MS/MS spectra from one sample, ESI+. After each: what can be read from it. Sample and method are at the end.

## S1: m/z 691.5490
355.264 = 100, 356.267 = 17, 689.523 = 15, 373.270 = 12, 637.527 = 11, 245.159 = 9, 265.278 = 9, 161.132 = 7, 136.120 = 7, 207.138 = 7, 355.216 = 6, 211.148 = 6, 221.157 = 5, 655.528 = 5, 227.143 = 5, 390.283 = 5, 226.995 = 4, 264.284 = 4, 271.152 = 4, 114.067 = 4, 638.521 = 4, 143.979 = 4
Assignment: Tentative composition C42H75O7+. This scan alone may not settle the call. Estimated probability 0.73. It comes off at 687 s.
Peak formulas, by exact mass: m/z 655.528 C42H71O5+ loss of 2 H2O; m/z 355.264 C24H35O2+; m/z 271.152 C14H23O5+; m/z 227.143 C16H19O+; m/z 211.148 C16H19+; m/z 207.138 C13H19O2+; m/z 161.132 C12H17+

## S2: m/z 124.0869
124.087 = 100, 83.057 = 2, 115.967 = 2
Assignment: Composition C6H10N3+; not identified further. This scan alone may not settle the call. It comes off at 677 s.

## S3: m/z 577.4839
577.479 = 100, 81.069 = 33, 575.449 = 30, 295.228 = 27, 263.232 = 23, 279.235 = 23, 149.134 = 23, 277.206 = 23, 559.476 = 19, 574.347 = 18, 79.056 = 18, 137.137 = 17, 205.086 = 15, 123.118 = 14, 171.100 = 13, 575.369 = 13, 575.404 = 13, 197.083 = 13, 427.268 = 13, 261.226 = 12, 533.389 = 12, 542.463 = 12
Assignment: Tentative composition C36H65O5+. It comes off at 675 s.

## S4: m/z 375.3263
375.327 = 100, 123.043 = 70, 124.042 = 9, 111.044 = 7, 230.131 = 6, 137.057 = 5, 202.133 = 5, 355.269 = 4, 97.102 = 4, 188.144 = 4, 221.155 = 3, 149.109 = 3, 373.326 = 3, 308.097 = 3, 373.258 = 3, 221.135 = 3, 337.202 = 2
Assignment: Tentative composition C25H43O2+. This scan alone may not settle the call. It comes off at 689 s.

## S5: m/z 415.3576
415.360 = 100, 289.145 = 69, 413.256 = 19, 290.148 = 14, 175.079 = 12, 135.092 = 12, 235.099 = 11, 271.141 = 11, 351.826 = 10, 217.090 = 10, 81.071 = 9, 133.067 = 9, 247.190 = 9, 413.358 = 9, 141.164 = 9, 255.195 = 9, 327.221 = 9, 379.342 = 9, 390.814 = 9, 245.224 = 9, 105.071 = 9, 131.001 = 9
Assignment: Tentative composition C28H47O2+. This scan alone may not settle the call. Much of the strong signal is not assigned to this ion. It comes off at 684 s.

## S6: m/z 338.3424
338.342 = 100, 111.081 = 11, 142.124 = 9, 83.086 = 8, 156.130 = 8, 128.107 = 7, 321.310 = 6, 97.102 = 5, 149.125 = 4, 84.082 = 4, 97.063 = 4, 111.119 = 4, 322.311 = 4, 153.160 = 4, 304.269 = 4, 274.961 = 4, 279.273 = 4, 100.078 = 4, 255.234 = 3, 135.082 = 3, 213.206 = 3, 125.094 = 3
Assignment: Tentative composition C22H44NO+. It comes off at 687 s.

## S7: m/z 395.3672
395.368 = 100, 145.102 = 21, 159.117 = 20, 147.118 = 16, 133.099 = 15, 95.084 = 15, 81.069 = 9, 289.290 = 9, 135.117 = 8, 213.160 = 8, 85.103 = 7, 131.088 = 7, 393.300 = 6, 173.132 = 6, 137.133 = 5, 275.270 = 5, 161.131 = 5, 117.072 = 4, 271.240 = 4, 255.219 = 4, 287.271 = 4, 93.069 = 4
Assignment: Tentative composition C29H47+. It comes off at 689 s.

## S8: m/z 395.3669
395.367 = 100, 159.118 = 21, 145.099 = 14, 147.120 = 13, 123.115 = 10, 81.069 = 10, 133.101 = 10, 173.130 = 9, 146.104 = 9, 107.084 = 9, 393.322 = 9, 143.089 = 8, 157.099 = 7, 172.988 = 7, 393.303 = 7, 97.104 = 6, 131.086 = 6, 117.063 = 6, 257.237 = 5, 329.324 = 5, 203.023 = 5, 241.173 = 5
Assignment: Tentative composition C29H47+. It comes off at 688 s.

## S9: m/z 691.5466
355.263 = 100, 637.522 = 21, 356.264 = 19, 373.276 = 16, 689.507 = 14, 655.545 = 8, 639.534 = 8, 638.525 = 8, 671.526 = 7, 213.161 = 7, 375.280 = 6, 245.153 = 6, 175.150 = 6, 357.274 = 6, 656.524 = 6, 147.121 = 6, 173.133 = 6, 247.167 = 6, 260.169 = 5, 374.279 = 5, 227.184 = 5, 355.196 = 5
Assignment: Tentative composition C42H75O7+. This scan alone may not settle the call. Estimated probability 0.72. It comes off at 686 s.
Peak formulas, by exact mass: m/z 637.522 C42H69O4+ loss of 3 H2O; m/z 373.276 C24H37O3+; m/z 355.263 C24H35O2+; m/z 245.153 C16H21O2+; m/z 173.133 C13H17+

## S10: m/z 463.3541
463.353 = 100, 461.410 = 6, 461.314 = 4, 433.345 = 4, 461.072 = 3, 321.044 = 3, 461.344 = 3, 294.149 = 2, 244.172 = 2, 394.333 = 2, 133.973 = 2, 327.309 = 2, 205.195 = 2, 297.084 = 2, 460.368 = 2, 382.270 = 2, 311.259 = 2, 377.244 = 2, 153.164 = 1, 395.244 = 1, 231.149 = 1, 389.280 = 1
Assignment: Tentative composition C30H48NaO2+. Another ion of the same compound would help confirm this. It comes off at 685 s.

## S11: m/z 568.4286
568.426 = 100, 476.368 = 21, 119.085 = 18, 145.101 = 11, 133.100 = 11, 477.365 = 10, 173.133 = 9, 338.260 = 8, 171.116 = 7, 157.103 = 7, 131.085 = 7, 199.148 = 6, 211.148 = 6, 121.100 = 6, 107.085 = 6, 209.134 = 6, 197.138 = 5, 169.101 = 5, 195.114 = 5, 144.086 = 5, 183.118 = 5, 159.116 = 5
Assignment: Losses from the precursor: C3H9NO2 to 477.365. Fragments with one fitting formula: 173.133 C13H17+, 171.116 C13H15+, 169.101 C13H13+, 145.101 C11H13+, 131.085 C10H11+, 107.085 C8H11+. It comes off at 689 s.

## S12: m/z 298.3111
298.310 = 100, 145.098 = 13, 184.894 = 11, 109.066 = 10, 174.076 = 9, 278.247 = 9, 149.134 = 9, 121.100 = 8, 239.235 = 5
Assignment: Tentative composition C19H40NO+. It comes off at 676 s.

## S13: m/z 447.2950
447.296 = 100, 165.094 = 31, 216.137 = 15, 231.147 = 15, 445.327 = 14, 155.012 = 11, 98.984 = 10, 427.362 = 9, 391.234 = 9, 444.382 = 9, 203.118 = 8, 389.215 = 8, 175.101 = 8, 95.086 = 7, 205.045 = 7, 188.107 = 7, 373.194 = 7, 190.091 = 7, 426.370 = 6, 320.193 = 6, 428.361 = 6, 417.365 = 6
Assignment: Losses from the precursor: C4H8 to 391.234. Fragments with one fitting formula: 95.086 C7H11+. It comes off at 679 s.

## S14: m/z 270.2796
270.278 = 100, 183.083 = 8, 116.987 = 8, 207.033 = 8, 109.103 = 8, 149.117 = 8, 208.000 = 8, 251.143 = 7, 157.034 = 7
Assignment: Tentative composition C17H36NO+. This scan alone may not settle the call. It comes off at 676 s.

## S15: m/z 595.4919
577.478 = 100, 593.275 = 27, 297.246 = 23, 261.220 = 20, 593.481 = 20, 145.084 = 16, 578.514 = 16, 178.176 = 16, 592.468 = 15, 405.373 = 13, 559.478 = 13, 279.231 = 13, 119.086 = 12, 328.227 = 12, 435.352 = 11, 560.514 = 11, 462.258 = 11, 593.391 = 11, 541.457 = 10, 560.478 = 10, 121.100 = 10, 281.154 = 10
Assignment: Tentative composition C36H67O6+. This scan alone may not settle the call. It comes off at 678 s.

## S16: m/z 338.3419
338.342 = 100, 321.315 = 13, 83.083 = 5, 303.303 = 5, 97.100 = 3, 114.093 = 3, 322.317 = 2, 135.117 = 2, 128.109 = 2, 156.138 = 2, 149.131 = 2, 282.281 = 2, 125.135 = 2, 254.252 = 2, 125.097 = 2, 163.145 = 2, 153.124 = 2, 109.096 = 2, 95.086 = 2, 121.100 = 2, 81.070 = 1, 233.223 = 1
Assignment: Likely the lipid FA 22:1 amide (C22H43NO, [M+H]+). It comes off at 688 s.

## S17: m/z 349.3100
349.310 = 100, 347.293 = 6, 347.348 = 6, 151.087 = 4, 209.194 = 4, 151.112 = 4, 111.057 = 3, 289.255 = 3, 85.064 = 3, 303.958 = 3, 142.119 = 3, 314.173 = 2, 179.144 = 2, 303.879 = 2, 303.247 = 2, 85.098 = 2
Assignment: Tentative composition C23H41O2+. This scan alone may not settle the call. It comes off at 681 s.

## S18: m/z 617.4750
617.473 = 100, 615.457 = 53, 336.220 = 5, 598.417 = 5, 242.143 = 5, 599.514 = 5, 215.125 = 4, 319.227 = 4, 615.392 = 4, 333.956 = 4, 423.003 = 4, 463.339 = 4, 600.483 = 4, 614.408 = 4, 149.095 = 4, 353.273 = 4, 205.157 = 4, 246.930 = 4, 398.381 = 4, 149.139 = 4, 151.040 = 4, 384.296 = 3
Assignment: Tentative composition C36H66NaO6+. It comes off at 686 s.

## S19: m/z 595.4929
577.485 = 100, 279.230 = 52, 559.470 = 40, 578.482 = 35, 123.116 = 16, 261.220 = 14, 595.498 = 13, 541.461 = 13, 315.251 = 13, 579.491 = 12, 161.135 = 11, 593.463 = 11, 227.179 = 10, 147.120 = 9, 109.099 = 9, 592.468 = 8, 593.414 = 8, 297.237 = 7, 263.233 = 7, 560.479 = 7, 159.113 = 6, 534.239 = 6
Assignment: Ion C36H67O6+, likely [M+H]+ of C36H66O6; structure open. Estimated probability 0.79. It comes off at 675 s.
Peak formulas, by exact mass: m/z 595.498 precursor; m/z 577.485 C36H65O5+ loss of H2O; m/z 559.470 C36H63O4+ loss of 2 H2O; m/z 541.461 C36H61O3+ loss of 3 H2O; m/z 279.230 C18H31O2+; m/z 261.220 C18H29O+; m/z 227.179 C17H23+; m/z 123.116 C9H15+

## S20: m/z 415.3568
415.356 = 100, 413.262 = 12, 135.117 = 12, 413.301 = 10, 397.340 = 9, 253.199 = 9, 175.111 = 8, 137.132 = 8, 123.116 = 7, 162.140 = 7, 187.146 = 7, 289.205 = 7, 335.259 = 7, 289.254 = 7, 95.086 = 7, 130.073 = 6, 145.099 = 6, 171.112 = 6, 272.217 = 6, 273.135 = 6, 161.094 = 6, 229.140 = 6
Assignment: Tentative composition C28H47O2+. It comes off at 683 s.

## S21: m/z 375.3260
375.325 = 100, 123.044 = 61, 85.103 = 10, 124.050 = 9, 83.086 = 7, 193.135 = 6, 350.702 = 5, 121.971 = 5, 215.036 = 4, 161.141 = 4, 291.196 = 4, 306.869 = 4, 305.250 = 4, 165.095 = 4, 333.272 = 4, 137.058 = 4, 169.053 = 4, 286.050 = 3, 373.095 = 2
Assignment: Tentatively 5-[(Z)-nonadec-12-enyl]benzene-1,3-diol, CCCCCCC=CCCCCCCCCCCCc1cc(O)cc(O)c1 or a related isomer (C25H42O2, [M+H]+). Estimated probability 0.50. It comes off at 688 s.
Peak formulas, by exact mass: m/z 375.325 precursor; m/z 123.044 C7H7O2+; m/z 83.086 C6H11+

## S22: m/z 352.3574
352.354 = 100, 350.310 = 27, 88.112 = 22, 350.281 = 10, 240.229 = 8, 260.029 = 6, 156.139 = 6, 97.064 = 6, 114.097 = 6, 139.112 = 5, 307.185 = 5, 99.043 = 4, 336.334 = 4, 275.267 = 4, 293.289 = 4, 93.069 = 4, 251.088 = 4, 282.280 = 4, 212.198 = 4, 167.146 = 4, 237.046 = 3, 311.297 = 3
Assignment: Fragments with one fitting formula: 156.139 C9H18NO+, 88.112 C5H14N+. It comes off at 681 s.

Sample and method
Organism: Mus musculus
Mass spectrometer: maXis
Time: 2-3 months
Treatment: normal chow diet
Strain: FVB
Method: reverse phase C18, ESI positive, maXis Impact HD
Extract: ethanol-water (9:1)
Material: feces
Antibiotics: none
Dataset: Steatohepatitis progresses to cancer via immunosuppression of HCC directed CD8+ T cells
